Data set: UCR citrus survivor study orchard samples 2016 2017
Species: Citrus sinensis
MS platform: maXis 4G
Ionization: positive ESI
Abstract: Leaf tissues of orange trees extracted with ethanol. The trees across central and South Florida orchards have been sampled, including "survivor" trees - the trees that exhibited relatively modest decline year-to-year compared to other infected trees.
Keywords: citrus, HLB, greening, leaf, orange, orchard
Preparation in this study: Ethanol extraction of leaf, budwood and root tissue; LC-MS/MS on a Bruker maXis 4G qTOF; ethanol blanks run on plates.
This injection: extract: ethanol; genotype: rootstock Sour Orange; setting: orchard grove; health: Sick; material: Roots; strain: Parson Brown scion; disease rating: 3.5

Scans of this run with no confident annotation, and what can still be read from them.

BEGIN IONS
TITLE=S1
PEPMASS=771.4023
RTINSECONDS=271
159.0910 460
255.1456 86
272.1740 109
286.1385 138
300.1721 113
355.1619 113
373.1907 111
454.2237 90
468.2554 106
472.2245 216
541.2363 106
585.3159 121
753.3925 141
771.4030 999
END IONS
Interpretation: Losses from the precursor: H2O to 753.3925. No formula scored well. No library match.

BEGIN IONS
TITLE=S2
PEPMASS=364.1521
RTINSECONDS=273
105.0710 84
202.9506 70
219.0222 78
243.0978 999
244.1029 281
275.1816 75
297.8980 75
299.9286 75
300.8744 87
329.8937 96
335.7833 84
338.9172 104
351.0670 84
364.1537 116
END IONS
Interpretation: Tentative composition C20H23NNaO4+. This scan alone may not settle the call.
Peak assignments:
- m/z 105.0710 C8H9+
- m/z 243.0978 C13H16NaO3+ loss of C7H7NO
- m/z 364.1537 C20H23NNaO4+ precursor

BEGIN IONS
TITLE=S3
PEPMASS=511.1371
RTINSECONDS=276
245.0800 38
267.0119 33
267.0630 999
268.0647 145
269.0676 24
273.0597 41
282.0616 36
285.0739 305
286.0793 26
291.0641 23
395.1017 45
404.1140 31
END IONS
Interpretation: Tentative composition C28H24NaO8+.

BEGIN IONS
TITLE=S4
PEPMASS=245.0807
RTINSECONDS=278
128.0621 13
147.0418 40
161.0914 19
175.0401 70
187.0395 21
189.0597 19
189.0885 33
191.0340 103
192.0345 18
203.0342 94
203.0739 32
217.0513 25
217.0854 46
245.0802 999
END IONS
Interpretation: Composition C14H13O4+; not identified further. This scan alone may not settle the call.
Candidates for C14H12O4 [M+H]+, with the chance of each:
- 5-hydroxyseselin, CC1(C)C=Cc2c(cc(O)c3ccc(=O)oc23)O1 (0.04)
- Dihydrocyperaquinone, CC(C)=C1CC2=C(O1)C(=O)c1occ(C)c1C2=O (0.04)
- 3-hydroxy-8,8-dimethylpyrano[2,3-f]chromen-2-one, CC1(C)C=Cc2c(ccc3cc(O)c(=O)oc23)O1 (0.03)
- C=C(C)C1Cc2c(c(O)cc3ccc(=O)oc23)O1 (0.03)
- C=C(C)C1Cc2c(cc3oc(=O)ccc3c2O)O1 (0.03)
- none of these (0.83)
Peak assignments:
- m/z 175.0401 C10H7O3+ loss of C4H6O
- m/z 187.0395 C11H7O3+ loss of C3H6O
- m/z 191.0340 C10H7O4+ loss of C4H6
- m/z 203.0342 C11H7O4+ loss of C3H6
- m/z 217.0854 C13H13O3+ loss of CO
- m/z 245.0802 C14H13O4+ precursor

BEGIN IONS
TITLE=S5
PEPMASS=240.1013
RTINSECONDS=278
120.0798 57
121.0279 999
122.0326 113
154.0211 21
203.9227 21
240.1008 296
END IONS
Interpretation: Tentative composition C15H14NO2+. This scan alone may not settle the call.
Peak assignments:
- m/z 120.0798 C8H10N+ loss of C7H4O2
- m/z 121.0279 C7H5O2+ loss of C8H9N
- m/z 240.1008 C15H14NO2+ precursor

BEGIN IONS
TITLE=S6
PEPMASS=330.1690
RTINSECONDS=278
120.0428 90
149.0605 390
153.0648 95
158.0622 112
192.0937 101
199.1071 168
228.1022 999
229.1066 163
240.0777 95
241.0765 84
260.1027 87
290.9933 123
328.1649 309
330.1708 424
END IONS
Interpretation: Tentative composition C19H24NO4+.
Peak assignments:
- m/z 120.0428 C7H6NO+
- m/z 149.0605 C9H9O2+ loss of C10H15NO2
- m/z 228.1022 C14H14NO2+ loss of C5H10O2
- m/z 330.1708 C19H24NO4+ precursor

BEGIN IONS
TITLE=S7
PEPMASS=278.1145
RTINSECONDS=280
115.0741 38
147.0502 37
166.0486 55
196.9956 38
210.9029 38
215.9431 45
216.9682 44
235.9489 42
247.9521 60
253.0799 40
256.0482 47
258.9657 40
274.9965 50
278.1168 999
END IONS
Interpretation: Tentative composition C16H17NNaO2+. This ion alone may not settle the call.

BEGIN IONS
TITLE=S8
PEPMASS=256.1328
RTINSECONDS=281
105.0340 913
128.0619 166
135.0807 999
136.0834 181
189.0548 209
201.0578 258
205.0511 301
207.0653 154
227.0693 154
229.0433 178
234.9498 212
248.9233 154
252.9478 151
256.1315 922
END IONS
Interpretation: C16H18NO2+; most likely C16H17NO2 as [M+H]+. No structure assigned.

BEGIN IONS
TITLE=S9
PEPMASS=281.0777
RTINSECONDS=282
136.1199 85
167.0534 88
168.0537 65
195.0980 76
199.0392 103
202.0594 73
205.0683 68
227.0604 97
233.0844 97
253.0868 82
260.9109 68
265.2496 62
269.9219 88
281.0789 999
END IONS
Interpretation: Composition C15H14NaO4+; not identified further. This ion alone may not settle the call.

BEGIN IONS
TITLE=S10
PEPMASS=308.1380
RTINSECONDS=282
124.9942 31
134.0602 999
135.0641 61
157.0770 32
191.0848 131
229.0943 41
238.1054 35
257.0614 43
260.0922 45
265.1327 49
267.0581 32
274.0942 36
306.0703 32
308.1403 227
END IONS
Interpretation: [M+H]+ of C18H17N3O2; best candidate, uncertain: Anitrazafen, COc1ccc(-c2nnc(C)nc2-c2ccc(OC)cc2)cc1.
Candidates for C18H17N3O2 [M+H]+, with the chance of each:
- Anitrazafen, COc1ccc(-c2nnc(C)nc2-c2ccc(OC)cc2)cc1 (0.62)
- none of these (0.38)
Peak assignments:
- m/z 134.0602 C8H8NO+ loss of C10H10N2O
- m/z 191.0848 C15H11+ loss of C3H7N3O2
- m/z 265.1327 C17H17N2O+ loss of HNCO
- m/z 308.1403 C18H18N3O2+ precursor

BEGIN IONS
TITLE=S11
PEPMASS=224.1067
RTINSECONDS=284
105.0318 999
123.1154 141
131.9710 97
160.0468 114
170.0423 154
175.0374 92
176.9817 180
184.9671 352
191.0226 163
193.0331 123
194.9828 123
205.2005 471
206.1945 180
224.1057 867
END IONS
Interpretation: Composition C15H14NO+; not identified further. This scan alone may not settle the call. Much of the strong signal is not assigned to this ion.

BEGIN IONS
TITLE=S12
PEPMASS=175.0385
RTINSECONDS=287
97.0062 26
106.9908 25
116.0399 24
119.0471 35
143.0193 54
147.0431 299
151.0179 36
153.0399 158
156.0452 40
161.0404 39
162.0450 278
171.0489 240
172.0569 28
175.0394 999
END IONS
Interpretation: Composition C10H7O3+; not identified further. This scan alone may not settle the call.

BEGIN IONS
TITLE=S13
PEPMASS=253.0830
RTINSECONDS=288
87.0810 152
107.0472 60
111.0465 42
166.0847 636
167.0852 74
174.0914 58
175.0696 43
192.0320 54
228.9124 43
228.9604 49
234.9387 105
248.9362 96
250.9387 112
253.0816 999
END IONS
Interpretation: Tentative composition C14H14NaO3+. This ion alone may not settle the call.

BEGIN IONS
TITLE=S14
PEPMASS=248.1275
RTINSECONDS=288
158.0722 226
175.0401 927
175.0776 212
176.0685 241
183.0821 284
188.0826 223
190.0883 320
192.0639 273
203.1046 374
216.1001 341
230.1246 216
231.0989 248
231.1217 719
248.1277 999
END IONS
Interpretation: Tentative composition C14H18NO3+.

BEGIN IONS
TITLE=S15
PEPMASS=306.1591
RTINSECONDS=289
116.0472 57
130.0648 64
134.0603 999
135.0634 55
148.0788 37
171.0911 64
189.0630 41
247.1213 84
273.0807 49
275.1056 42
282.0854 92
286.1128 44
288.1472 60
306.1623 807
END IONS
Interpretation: C19H20N3O+; most likely C19H19N3O as [M+H]+. No structure assigned. This scan alone may not settle the call.
Peak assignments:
- m/z 130.0648 C9H8N+ loss of C10H12N2O
- m/z 134.0603 C8H8NO+ loss of C11H12N2
- m/z 171.0911 C11H11N2+ loss of C8H9NO
- m/z 247.1213 C17H15N2+ loss of C2H5NO
- m/z 288.1472 C19H18N3+ loss of H2O
- m/z 306.1623 C19H20N3O+ precursor
